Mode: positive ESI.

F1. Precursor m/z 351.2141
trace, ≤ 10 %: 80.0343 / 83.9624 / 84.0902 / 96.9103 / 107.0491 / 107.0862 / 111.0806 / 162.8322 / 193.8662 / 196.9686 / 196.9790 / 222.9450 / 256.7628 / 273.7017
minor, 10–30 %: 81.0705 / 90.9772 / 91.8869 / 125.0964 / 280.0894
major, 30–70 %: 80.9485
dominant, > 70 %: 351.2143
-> Composition C18H32NaO5+; not identified further. This ion alone may not settle the call. Elutes at 236 s.

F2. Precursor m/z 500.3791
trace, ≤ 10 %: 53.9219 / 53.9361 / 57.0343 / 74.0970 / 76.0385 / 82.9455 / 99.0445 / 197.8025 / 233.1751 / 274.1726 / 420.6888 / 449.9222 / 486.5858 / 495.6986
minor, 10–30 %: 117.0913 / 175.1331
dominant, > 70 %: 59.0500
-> Tentatively PPG (8), CC(O)COC(C)COC(C)COC(C)COC(C)COC(C)COC(C)COC(C)CO (C24H50O9, [M+NH4]+). Likely class: Organooxygen compounds. Estimated probability 0.70. Elutes at 238 s.
Ranked candidates for C24H50O9 [M+NH4]+: 70% PPG (8), CC(O)COC(C)COC(C)COC(C)COC(C)COC(C)COC(C)COC(C)CO; 6% CC(O)COC(C)COC(C)COC(C)COCC(C)OCC(C)OCC(C)OCC(C)O; 24% none of these
Annotated peaks: 57.0343 = C3H5O+; 59.0500 = C3H7O+; 99.0445 = C5H7O2+; 117.0913 = C6H13O2+; 175.1331 = C9H19O3+; 233.1751 = C12H25O4+

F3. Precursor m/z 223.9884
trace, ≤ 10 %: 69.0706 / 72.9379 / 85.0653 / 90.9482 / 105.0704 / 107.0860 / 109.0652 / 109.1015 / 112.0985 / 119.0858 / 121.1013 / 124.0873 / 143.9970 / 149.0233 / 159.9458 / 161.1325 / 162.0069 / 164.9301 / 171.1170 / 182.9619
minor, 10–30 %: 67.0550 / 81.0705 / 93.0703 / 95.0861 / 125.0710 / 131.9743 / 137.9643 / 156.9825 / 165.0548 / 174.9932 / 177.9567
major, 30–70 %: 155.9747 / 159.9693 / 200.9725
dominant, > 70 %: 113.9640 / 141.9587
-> Reads as inorganic or metal-containing ion. Estimated probability 0.80. Elutes at 238 s.

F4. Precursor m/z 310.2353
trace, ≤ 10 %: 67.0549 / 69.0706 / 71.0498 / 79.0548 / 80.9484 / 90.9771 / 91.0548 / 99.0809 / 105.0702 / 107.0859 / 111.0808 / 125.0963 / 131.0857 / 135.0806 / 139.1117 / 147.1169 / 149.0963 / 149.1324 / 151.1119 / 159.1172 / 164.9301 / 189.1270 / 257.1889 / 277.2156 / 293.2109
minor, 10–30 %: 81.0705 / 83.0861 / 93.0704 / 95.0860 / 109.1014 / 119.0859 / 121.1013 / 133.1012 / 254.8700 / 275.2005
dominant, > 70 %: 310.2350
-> Composition C16H33NNaO3+; not identified further. This ion alone may not settle the call. Estimated probability 0.96. Elutes at 241 s.
Annotated peaks: 67.0549 = C5H7+; 69.0706 = C5H9+; 71.0498 = C4H7O+; 79.0548 = C6H7+; 81.0705 = C6H9+; 83.0861 = C6H11+; 91.0548 = C7H7+; 93.0704 = C7H9+; 95.0860 = C7H11+; 99.0809 = C6H11O+; 105.0702 = C8H9+; 107.0859 = C8H11+; 109.1014 = C8H13+; 111.0808 = C7H11O+; 119.0859 = C9H11+; 121.1013 = C9H13+; 125.0963 = C8H13O+; 131.0857 = C10H11+; 133.1012 = C10H13+; 135.0806 = C9H11O+; 139.1117 = C9H15O+; 147.1169 = C11H15+; 149.0963 = C10H13O+; 149.1324 = C11H17+; 151.1119 = C10H15O+; 159.1172 = C12H15+; 310.2350 = C16H33NNaO3+ precursor

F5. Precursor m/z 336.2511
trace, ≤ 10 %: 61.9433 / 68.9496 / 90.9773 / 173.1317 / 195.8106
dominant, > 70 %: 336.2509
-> Composition C18H35NNaO3+; not identified further. This ion alone may not settle the call. Elutes at 242 s.

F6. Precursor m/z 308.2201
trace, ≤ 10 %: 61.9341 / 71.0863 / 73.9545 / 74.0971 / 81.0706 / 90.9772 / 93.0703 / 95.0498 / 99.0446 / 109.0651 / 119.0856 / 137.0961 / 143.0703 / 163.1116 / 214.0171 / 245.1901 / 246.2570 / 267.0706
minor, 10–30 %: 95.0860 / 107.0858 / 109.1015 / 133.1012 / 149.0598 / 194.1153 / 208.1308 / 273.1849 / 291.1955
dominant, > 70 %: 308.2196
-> Best ion formula, uncertain: C16H31NNaO3+. This scan alone may not settle the call. Estimated probability 0.83. Elutes at 244 s.
Ranked candidates for C16H31NO3 [M+Na]+: 13% Gly-C14:0, CCCCCCCCCCCCCC(=O)NCC(=O)O; 87% none of these
Annotated peaks: 71.0863 = C5H11+; 74.0971 = C4H12N+; 81.0706 = C6H9+; 93.0703 = C7H9+; 95.0498 = C6H7O+; 95.0860 = C7H11+; 99.0446 = C5H7O2+; 107.0858 = C8H11+; 109.0651 = C7H9O+; 109.1015 = C8H13+; 119.0856 = C9H11+; 133.1012 = C10H13+; 137.0961 = C9H13O+; 143.0703 = C7H11O3+; 163.1116 = C11H15O+; 194.1153 = C9H17NNaO2+; 208.1308 = C10H19NNaO2+; 308.2196 = C16H31NNaO3+ precursor

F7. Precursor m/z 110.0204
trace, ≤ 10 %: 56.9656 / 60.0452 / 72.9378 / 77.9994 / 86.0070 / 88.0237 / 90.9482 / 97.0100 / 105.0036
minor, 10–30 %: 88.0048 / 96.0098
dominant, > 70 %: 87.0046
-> Reads as magnesium adduct ion (MgC2H4N3O+). This scan alone may not settle the call. Estimated probability 0.89. Elutes at 244 s.

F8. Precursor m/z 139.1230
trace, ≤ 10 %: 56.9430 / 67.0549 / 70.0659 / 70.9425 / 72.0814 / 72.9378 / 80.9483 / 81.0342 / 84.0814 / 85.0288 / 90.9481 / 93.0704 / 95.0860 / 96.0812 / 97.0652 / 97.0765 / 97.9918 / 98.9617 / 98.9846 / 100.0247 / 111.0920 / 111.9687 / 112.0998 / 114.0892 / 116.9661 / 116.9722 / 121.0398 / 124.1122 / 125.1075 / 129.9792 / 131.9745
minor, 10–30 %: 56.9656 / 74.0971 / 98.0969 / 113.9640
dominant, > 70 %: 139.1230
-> Best ion formula, uncertain: C8H15N2+. This spectrum alone may not be enough to confirm it. Estimated probability 0.78. Elutes at 244 s.
Annotated peaks: 67.0549 = C5H7+ (loss of C3H8N2); 70.0659 = C4H8N+ (loss of C4H7N); 72.0814 = C4H10N+ (loss of C4H5N); 74.0971 = C4H12N+ (loss of C4H3N); 93.0704 = C7H9+ (loss of CH6N2); 95.0860 = C7H11+ (loss of CH4N2); 96.0812 = C6H10N+ (loss of C2H5N); 97.0765 = C5H9N2+ (loss of C3H6); 98.0969 = C6H12N+ (loss of C2H3N); 111.0920 = C6H11N2+ (loss of C2H4); 125.1075 = C7H13N2+ (loss of CH2); 139.1230 = C8H15N2+ precursor

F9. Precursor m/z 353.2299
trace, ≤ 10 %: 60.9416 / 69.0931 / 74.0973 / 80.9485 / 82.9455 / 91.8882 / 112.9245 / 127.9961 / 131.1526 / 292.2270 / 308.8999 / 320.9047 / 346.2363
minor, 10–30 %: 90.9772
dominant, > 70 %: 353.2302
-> Composition C18H34NaO5+; not identified further. This ion alone may not settle the call. Elutes at 246 s.

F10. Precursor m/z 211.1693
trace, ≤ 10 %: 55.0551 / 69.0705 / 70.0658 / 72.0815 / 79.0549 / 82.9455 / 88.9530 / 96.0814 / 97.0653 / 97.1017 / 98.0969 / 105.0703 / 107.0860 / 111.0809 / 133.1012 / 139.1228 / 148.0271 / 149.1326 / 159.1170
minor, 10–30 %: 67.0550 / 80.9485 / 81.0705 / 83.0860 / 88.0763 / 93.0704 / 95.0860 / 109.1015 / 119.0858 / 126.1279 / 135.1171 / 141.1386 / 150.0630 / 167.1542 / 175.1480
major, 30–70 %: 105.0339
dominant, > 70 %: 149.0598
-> Likely formula C13H22O2 ([M+H]+, ion C13H23O2+). Some main peaks are unassigned, so the spectrum may be mixed. Elutes at 250 s.

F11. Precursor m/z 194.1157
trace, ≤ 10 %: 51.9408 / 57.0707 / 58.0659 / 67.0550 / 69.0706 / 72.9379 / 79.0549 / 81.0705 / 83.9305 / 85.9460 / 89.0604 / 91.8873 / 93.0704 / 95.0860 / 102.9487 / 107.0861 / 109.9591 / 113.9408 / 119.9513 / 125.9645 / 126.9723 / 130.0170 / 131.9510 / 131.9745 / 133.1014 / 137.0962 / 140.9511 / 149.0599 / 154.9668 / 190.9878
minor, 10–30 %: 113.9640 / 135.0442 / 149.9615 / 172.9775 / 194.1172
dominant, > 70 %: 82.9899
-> Reads as inorganic or metal-containing ion. This scan alone may not settle the call. Estimated probability 0.78. Elutes at 251 s.

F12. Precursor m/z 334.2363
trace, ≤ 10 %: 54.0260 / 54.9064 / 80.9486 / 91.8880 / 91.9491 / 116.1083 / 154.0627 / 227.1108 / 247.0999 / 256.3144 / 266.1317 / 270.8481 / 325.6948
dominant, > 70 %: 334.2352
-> Best ion formula, uncertain: C18H33NNaO3+. This scan alone may not settle the call. Elutes at 252 s.

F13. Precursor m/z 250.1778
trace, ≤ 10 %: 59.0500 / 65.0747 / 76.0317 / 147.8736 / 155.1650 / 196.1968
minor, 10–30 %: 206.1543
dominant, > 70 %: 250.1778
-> Composition C13H25NNaO2+; not identified further. This ion alone may not settle the call. Elutes at 253 s.

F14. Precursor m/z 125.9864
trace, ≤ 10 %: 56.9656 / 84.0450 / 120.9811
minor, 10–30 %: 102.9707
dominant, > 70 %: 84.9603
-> Reads as calcium adduct ion (CaC3H4NO2+). Estimated probability 0.65. Elutes at 255 s.

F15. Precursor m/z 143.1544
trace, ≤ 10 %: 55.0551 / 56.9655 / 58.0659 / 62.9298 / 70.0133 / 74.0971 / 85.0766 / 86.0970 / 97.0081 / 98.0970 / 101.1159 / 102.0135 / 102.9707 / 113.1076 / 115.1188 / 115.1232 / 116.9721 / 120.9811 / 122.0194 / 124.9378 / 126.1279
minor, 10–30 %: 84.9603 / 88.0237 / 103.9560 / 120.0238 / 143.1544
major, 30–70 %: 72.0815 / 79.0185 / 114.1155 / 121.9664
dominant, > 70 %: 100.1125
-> Likely formula C8H18N2 ([M+H]+, ion C8H19N2+). Estimated probability 0.81. Elutes at 258 s.
Annotated peaks: 58.0659 = C3H8N+ (loss of C5H11N); 72.0815 = C4H10N+ (loss of C4H9N); 85.0766 = C4H9N2+ (loss of C4H10); 86.0970 = C5H12N+ (loss of C3H7N); 98.0970 = C6H12N+ (loss of C2H7N); 100.1125 = C6H14N+ (loss of C2H5N); 143.1544 = C8H19N2+ precursor

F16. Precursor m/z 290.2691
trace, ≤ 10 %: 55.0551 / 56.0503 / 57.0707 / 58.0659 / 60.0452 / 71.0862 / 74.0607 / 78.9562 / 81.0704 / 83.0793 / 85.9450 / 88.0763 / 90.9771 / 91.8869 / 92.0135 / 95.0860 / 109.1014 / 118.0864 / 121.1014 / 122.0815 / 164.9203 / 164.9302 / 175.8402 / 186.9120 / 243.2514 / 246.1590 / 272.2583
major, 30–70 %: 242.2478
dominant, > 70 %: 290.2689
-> Likely formula C16H35NO3 ([M+H]+, ion C16H36NO3+). Likely class: Organonitrogen compounds. Estimated probability 0.89. Elutes at 259 s.
Ranked candidates for C16H35NO3 [M+H]+: 49% N,N-bis(2-hydroxyethyl)dodecan-1-amine oxide, CCCCCCCCCCCC[N+]([O-])(CCO)CCO; 51% none of these
Annotated peaks: 55.0551 = C4H7+; 56.0503 = C3H6N+; 57.0707 = C4H9+; 58.0659 = C3H8N+; 71.0862 = C5H11+; 74.0607 = C3H8NO+; 88.0763 = C4H10NO+; 95.0860 = C7H11+; 109.1014 = C8H13+; 118.0864 = C5H12NO2+; 122.0815 = C4H12NO3+; 242.2478 = C15H32NO+ (loss of CH4O2); 272.2583 = C16H34NO2+ (loss of H2O); 290.2689 = C16H36NO3+ precursor

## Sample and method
Sample origin: Homo sapiens
Mass spectrometer: Q Exactive
Study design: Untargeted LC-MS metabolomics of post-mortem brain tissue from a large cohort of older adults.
Material: brain tissue
Dataset: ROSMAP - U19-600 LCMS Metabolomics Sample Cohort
